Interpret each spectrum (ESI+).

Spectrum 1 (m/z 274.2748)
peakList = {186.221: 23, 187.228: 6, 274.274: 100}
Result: C16H36NO2+; most likely C16H36NO2 as [M]+. No structure assigned. A better scan would help confirm this. Observed at 324 s.
Ranked candidates for C16H36NO2 [M]+: decyl-[2-(2-hydroxyethoxy)ethyl]-dimethylazanium, CCCCCCCCCC[N+](C)(C)CCOCCO 0.17; decyl-(2-hydroxy-3-methoxypropyl)-dimethylazanium, CCCCCCCCCC[N+](C)(C)CC(O)COC 0.12; CCCCCCCCCC[N+](C)(C)CCC(O)CO (in silico) 0.03; not listed 0.68
Peak assignments: m/z 186.221 C12H28N+ (C4H8O2 lost); m/z 274.274 C16H36NO2+ precursor

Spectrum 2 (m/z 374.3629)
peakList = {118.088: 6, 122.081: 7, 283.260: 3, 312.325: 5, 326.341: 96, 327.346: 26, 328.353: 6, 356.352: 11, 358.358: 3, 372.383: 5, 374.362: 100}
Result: Tentatively N,N-bis(2-hydroxyethyl)octadecan-1-amine oxide, CCCCCCCCCCCCCCCCCC[N+]([O-])(CCO)CCO or a related isomer (C22H47NO3, [M+H]+). Observed at 511 s.
Ranked candidates for C22H47NO3 [M+H]+: N,N-bis(2-hydroxyethyl)octadecan-1-amine oxide, CCCCCCCCCCCCCCCCCC[N+]([O-])(CCO)CCO 0.64; not listed 0.36
Peak assignments: m/z 122.081 C4H12NO3+; m/z 312.325 C20H42NO+ (C2H6O2 lost); m/z 326.341 C21H44NO+ (CH4O2 lost); m/z 328.353 C21H46NO+ (CH2O2 lost); m/z 356.352 C22H46NO2+ (H2O lost); m/z 374.362 C22H48NO3+ precursor

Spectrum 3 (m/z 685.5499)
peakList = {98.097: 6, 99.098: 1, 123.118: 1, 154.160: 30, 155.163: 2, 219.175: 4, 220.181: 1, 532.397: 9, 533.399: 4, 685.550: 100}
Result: Likely Tinuvin144, CCCCC(Cc1cc(C(C)(C)C)c(O)c(C(C)(C)C)c1)(C(=O)OC1CC(C)(C)N(C)C(C)(C)C1)C(=O)OC1CC(C)(C)N(C)C(C)(C)C1 or a close isomer (C42H72N2O5, [M+H]+). Observed at 393 s.
Ranked candidates for C42H72N2O5 [M+H]+: Tinuvin144, CCCCC(Cc1cc(C(C)(C)C)c(O)c(C(C)(C)C)c1)(C(=O)OC1CC(C)(C)N(C)C(C)(C)C1)C(=O)OC1CC(C)(C)N(C)C(C)(C)C1 0.25; CCCCC(c1cc(C(C)(C)C)c(O)c(C(C)(C)C)c1)C(C(=O)OC1CC(C)(C)N(C)C(C)(C)C1)C(=O)OC1CC(C)(C)N(C)C(C)(C)C1 0.05; not listed 0.70
Peak assignments: m/z 98.097 C6H12N+; m/z 154.160 C10H20N+; m/z 219.175 C15H23O+; m/z 532.397 C32H54NO5+; m/z 685.550 C42H73N2O5+ precursor

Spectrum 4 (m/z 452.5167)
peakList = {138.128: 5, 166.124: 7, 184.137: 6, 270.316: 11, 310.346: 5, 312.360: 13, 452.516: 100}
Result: Tentative composition C31H66N+. Class: Organonitrogen compounds. Observed at 670 s.
Ranked candidates for C31H66N [M]+: tris-decyl(methyl)azanium, CCCCCCCCCC[N+](C)(CCCCCCCCCC)CCCCCCCCCC 0.30; decyl-dimethyl-nonadecylazanium, CCCCCCCCCCCCCCCCCCC[N+](C)(C)CCCCCCCCCC 0.05; not listed 0.65
Peak assignments: m/z 270.316 C18H40N+; m/z 310.346 C21H44N+; m/z 312.360 C21H46N+; m/z 452.516 C31H66N+ precursor

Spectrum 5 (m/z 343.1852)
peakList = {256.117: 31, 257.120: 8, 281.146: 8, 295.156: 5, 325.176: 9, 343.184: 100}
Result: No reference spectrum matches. Tentative formulas, best first: C16H27N2O6+ (83% of fragment height). If right, neutral C16H26N2O6, [M+H]+. Under C16H27N2O6+: main product ions: 325.176 C16H25N2O5+, 281.146 C14H21N2O4+, 256.117 C12H18NO5+. Mass differences fit H2O to 325.176. Observed at 31 s.

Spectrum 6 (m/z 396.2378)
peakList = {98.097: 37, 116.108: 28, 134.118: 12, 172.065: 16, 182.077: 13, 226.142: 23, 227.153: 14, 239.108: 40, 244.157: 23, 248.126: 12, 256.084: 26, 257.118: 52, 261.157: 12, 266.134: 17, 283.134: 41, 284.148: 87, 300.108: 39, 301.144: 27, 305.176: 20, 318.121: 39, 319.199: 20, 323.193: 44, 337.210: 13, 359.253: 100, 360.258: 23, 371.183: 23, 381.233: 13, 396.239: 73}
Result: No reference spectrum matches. Formula: undetermined. Mass differences fit C3H9NO2 to 305.176. By mass alone: 134.118 C6H16NO2+, 98.097 C6H12N+. Observed at 173 s.

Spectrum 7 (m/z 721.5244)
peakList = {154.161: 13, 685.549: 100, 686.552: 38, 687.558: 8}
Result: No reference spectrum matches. Formula: undetermined. Mass differences fit HCl to 685.549. By mass alone: 154.161 C10H20N+. Observed at 392 s.

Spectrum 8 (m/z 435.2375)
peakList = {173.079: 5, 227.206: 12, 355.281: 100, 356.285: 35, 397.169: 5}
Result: Likely 2-[2-(2-tridecoxyethoxy)ethoxy]ethyl hydrogen sulfate, CCCCCCCCCCCCCOCCOCCOCCOS(=O)(=O)O or a close isomer (C19H40O7S, [M+Na]+). Observed at 487 s.
Ranked candidates for C19H40O7S [M+Na]+: 2-[2-(2-tridecoxyethoxy)ethoxy]ethyl hydrogen sulfate, CCCCCCCCCCCCCOCCOCCOCCOS(=O)(=O)O 0.77; not listed 0.23
Peak assignments: m/z 173.079 C6H14NaO4+; m/z 355.281 C19H40NaO4+ (SO3 lost)

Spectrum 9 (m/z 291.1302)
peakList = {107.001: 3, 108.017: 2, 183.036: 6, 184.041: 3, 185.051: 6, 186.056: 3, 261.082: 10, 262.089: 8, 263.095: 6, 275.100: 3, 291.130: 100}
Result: [M]+ of C20H20P, probably Ethyltriphenylphosphonium, CC[P+](c1ccccc1)(c1ccccc1)c1ccccc1. Observed at 284 s.
Ranked candidates for C20H20P [M]+: Ethyltriphenylphosphonium, CC[P+](c1ccccc1)(c1ccccc1)c1ccccc1 0.77; CC[P+]1(c2ccccc2)C2=C(C=CCC2)c2ccccc21 (in silico) 0.04; not listed 0.19
Peak assignments: m/z 183.036 C12H8P+; m/z 185.051 C12H10P+; m/z 261.082 C18H14P+ (C2H6 lost); m/z 275.100 C19H16P+ (CH4 lost); m/z 291.130 C20H20P+ precursor

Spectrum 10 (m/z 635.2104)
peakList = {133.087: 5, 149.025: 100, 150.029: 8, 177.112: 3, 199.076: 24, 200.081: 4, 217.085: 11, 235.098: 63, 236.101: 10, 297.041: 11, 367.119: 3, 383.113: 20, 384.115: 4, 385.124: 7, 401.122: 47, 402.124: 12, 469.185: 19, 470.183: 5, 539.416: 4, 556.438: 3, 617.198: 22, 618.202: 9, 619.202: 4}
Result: Tentative composition C34H35O12+. Observed at 474 s.
Peak assignments: m/z 133.087 C6H13O3+; m/z 149.025 C8H5O3+; m/z 199.076 C13H11O2+; m/z 217.085 C13H13O3+; m/z 235.098 C13H15O4+; m/z 297.041 C16H9O6+; m/z 383.113 C21H19O7+; m/z 385.124 C21H21O7+; m/z 401.122 C21H21O8+; m/z 469.185 C26H29O8+; m/z 617.198 C34H33O11+ (H2O lost)

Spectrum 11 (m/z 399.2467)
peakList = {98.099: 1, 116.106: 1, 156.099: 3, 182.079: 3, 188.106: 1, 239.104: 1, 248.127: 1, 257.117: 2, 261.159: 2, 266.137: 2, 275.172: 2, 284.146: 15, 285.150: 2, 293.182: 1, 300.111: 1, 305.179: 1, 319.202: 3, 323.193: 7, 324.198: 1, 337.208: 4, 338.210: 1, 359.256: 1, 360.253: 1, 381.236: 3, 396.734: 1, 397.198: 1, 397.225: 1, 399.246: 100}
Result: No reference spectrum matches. Formula: undetermined. Mass differences fit H2O to 381.236. Observed at 171 s.

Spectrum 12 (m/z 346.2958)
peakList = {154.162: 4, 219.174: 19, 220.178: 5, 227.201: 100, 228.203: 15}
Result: Tentative composition C19H40NO4+. Observed at 390 s.
Peak assignments: m/z 227.201 C14H27O2+

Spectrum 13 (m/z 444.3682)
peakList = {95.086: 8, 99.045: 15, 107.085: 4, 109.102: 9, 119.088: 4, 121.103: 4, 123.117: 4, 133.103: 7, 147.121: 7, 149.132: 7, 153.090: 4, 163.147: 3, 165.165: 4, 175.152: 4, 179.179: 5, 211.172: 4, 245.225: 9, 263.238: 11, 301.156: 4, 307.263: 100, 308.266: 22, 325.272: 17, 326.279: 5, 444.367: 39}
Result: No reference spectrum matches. Formula: undetermined. By mass alone: 109.102 C8H13+, 95.086 C7H11+. Observed at 400 s.

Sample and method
Study organism: Homo sapiens
MS platform: maXis
Preparation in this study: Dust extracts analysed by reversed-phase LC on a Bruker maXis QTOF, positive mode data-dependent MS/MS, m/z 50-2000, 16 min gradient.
Material: child mattress dust
Health: no asthma
Data set: Mattress Dust
Keywords: asthma
Accession: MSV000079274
